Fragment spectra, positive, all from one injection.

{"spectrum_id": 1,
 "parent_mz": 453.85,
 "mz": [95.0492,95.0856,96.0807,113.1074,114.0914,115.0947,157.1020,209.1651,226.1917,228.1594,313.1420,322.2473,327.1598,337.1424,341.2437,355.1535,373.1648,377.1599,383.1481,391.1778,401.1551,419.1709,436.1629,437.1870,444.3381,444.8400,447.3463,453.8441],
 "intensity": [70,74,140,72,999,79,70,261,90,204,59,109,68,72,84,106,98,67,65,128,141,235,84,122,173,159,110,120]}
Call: Low-mass fragments fit 157.1020 C12H13+, 114.0914 C6H12NO+, 113.1074 C6H13N2+, 96.0807 C6H10N+, 95.0856 C7H11+, 95.0492 C6H7O+. Observed at 5.7 min.

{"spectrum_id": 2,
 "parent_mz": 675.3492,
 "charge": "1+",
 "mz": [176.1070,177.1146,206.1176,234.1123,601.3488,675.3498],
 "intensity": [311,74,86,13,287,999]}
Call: Unknown. Observed at 5.7 min.

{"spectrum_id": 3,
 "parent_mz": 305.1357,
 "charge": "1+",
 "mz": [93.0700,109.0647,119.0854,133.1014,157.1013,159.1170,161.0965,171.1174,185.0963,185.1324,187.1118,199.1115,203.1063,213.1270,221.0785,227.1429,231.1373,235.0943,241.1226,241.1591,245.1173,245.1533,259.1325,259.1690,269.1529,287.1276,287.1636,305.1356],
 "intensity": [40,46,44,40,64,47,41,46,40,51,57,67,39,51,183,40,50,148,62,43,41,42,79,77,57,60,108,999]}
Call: Low-mass fragments fit 159.1170 C12H15+, 133.1014 C10H13+, 119.0854 C9H11+, 93.0700 C7H9+. Observed at 5.7 min.

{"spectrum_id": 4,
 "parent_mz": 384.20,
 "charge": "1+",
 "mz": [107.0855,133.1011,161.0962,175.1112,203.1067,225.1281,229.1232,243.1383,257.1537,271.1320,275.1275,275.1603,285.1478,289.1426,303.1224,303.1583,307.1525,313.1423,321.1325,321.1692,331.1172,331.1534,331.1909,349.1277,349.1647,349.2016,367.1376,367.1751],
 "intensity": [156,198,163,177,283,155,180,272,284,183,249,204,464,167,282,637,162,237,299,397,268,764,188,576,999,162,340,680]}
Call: Low-mass fragments fit 133.1011 C10H13+, 107.0855 C8H11+. Observed at 5.9 min.

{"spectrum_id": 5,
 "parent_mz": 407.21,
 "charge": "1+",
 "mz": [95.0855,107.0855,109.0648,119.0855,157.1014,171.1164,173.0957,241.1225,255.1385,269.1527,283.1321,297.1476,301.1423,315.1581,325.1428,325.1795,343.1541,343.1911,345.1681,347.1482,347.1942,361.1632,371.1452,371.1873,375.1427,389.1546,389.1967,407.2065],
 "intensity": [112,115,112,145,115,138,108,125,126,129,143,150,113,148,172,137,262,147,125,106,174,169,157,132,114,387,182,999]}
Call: Low-mass fragments fit 171.1164 C13H15+, 157.1014 C12H13+, 119.0855 C9H11+, 109.0648 C7H9O+, 107.0855 C8H11+, 95.0855 C7H11+. Observed at 5.9 min.

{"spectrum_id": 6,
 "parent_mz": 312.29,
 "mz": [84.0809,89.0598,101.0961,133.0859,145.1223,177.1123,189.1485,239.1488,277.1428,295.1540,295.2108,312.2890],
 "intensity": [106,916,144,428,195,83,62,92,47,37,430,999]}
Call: Low-mass fragments fit 145.1223 C8H17O2+, 101.0961 C6H13O+, 89.0598 C4H9O2+, 84.0809 C5H10N+. Commonly read as 89.0598 (polyethylene glycol unit), though other structures fit. Observed at 5.9 min.

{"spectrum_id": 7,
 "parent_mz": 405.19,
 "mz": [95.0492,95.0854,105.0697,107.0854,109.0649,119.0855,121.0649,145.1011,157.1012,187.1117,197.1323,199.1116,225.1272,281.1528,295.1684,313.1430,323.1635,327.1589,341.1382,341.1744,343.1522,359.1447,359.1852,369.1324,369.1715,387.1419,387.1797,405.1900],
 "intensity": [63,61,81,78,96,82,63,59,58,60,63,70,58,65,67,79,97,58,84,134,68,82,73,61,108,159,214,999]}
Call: Low-mass fragments fit 157.1012 C12H13+, 145.1011 C11H13+, 121.0649 C8H9O+, 119.0855 C9H11+, 109.0649 C7H9O+, 107.0854 C8H11+, 105.0697 C8H9+, 95.0854 C7H11+, 95.0492 C6H7O+. Observed at 5.9 min.

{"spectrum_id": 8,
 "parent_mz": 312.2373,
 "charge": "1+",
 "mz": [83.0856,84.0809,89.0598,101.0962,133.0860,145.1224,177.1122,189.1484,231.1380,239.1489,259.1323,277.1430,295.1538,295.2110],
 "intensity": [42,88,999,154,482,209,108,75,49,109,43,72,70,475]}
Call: Low-mass fragments fit 101.0962 C6H13O+, 89.0598 C4H9O2+, 84.0809 C5H10N+. Commonly read as 89.0598 (polyethylene glycol unit), though other structures fit. Observed at 5.9 min.

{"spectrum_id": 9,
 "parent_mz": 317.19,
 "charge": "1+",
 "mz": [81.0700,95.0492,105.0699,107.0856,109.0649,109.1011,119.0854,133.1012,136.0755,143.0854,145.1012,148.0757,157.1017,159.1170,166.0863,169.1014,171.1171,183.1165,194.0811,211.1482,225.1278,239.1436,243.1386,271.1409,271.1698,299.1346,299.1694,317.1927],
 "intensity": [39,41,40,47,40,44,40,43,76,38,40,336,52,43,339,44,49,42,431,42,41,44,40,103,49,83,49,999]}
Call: Low-mass fragments fit 171.1171 C13H15+, 169.1014 C13H13+, 159.1170 C12H15+, 157.1017 C12H13+, 145.1012 C11H13+, 143.0854 C11H11+, 133.1012 C10H13+, 119.0854 C9H11+, 109.1011 C8H13+, 109.0649 C7H9O+, 107.0856 C8H11+, 105.0699 C8H9+, 95.0492 C6H7O+, 81.0700 C6H9+. Observed at 5.9 min.

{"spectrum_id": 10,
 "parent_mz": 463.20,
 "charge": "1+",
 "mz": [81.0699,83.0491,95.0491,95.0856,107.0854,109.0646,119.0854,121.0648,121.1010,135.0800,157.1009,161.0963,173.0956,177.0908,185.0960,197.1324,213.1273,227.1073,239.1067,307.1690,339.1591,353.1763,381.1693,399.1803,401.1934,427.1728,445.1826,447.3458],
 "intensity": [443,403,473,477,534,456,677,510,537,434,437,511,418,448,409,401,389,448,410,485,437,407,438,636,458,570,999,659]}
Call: Low-mass fragments fit 157.1009 C12H13+, 121.1010 C9H13+, 121.0648 C8H9O+, 119.0854 C9H11+, 107.0854 C8H11+, 95.0856 C7H11+, 83.0491 C5H7O+, 81.0699 C6H9+. Observed at 6.0 min.

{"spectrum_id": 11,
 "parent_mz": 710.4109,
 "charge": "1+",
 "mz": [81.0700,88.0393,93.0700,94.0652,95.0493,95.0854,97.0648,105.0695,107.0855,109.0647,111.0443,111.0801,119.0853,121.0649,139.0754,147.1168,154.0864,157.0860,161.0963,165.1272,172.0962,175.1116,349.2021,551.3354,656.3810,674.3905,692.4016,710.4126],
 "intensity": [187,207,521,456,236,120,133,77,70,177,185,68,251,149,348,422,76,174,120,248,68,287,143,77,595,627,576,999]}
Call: Low-mass fragments fit 157.0860 C8H13O3+, 154.0864 C8H12NO2+, 147.1168 C11H15+, 121.0649 C8H9O+, 119.0853 C9H11+, 111.0443 C6H7O2+, 107.0855 C8H11+, 105.0695 C8H9+, 97.0648 C6H9O+, 95.0854 C7H11+, 95.0493 C6H7O+, 94.0652 C6H8N+, 93.0700 C7H9+, 88.0393 C3H6NO2+, 81.0700 C6H9+. Observed at 6.0 min.

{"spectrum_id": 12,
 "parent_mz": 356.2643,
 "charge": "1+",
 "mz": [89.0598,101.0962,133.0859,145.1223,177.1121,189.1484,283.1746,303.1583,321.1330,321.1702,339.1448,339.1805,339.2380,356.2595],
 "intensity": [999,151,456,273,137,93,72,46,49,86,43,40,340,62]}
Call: Low-mass fragments fit 145.1223 C8H17O2+, 133.0859 C6H13O3+, 101.0962 C6H13O+, 89.0598 C4H9O2+. Commonly read as 133.0859 (polyethylene glycol unit), 89.0598 (polyethylene glycol unit), though other structures fit. Observed at 6.1 min.

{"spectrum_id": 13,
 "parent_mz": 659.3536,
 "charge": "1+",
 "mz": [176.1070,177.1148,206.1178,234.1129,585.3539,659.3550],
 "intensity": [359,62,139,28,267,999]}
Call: Not annotated. Observed at 6.1 min.

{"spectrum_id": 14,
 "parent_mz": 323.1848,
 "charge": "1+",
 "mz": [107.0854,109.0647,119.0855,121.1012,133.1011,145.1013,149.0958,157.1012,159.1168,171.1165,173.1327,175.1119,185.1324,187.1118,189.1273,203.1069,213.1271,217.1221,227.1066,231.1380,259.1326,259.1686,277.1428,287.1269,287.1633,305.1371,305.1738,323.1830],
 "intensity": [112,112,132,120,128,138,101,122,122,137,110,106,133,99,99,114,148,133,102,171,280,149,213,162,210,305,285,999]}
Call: Low-mass fragments fit 173.1327 C13H17+, 171.1165 C13H15+, 159.1168 C12H15+, 157.1012 C12H13+, 145.1013 C11H13+, 133.1011 C10H13+, 121.1012 C9H13+, 119.0855 C9H11+, 107.0854 C8H11+. Observed at 6.1 min.

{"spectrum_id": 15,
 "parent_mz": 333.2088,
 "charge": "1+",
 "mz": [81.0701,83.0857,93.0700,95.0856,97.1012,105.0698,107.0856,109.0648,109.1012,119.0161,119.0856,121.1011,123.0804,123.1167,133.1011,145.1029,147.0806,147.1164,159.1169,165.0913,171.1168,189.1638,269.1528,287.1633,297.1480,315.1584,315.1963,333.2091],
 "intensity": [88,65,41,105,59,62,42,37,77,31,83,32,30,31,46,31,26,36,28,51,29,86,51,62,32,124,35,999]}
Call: Low-mass fragments fit 171.1168 C13H15+, 159.1169 C12H15+, 147.1164 C11H15+, 133.1011 C10H13+, 123.1167 C9H15+, 121.1011 C9H13+, 119.0856 C9H11+, 109.1012 C8H13+, 109.0648 C7H9O+, 107.0856 C8H11+, 105.0698 C8H9+, 97.1012 C7H13+, 95.0856 C7H11+, 93.0700 C7H9+, 83.0857 C6H11+, 81.0701 C6H9+. Observed at 6.2 min.

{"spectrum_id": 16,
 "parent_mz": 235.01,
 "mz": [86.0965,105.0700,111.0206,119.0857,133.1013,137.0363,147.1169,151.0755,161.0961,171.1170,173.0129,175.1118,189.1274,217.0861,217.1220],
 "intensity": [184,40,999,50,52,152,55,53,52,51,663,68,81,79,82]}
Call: Unknown. Observed at 6.2 min.

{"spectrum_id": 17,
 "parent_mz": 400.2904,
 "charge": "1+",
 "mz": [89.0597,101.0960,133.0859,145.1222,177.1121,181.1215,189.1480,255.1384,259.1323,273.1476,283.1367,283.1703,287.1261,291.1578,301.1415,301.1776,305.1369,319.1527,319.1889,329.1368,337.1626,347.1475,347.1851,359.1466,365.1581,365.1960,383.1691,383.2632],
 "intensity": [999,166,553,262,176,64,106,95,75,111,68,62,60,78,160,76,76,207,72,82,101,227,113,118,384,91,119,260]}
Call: Low-mass fragments fit 133.0859 C6H13O3+, 89.0597 C4H9O2+. Commonly read as 133.0859 (polyethylene glycol unit), 89.0597 (polyethylene glycol unit), though other structures fit. Observed at 6.3 min.

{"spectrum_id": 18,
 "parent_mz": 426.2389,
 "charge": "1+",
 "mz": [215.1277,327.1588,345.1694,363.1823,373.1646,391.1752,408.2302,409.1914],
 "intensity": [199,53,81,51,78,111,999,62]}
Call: No confident match or formula. Observed at 6.4 min.

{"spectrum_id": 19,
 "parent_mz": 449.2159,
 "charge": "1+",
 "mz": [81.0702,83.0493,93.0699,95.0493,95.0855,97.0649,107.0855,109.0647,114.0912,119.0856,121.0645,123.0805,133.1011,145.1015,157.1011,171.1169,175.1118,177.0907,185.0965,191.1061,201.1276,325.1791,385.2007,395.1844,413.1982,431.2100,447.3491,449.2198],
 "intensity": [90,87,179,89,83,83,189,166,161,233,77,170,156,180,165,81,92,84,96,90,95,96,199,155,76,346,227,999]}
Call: Low-mass fragments fit 171.1169 C13H15+, 157.1011 C12H13+, 145.1015 C11H13+, 133.1011 C10H13+, 123.0805 C8H11O+, 119.0856 C9H11+, 107.0855 C8H11+, 97.0649 C6H9O+, 95.0855 C7H11+, 95.0493 C6H7O+, 93.0699 C7H9+, 83.0493 C5H7O+, 81.0702 C6H9+. Observed at 6.5 min.

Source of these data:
Source given for the study: environmental samples
Acquired on: Q Exactive
Sample metadata: material: coral reef seawater dissolved organic matter; setting: coral reef; extract: PPL solid phase extraction
Dataset: Coral Reef DOM - HRAMP
MassIVE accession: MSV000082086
